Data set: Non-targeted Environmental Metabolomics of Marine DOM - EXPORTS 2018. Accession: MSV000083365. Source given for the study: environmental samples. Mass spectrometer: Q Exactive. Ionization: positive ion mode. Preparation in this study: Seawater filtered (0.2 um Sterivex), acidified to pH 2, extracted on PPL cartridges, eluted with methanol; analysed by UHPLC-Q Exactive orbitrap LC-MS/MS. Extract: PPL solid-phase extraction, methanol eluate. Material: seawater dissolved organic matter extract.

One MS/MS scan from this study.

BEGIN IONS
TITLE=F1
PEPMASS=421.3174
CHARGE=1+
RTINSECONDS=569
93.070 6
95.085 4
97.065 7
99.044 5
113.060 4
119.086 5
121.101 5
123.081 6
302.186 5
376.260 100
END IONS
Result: Tentative composition C23H41N4O3+.
Peaks: 376.260 = C21H34N3O3+; 123.081 = C8H11O+; 121.101 = C9H13+; 119.086 = C9H11+; 113.060 = C6H9O2+; 99.044 = C5H7O2+; 97.065 = C6H9O+; 95.085 = C7H11+; 93.070 = C7H9+
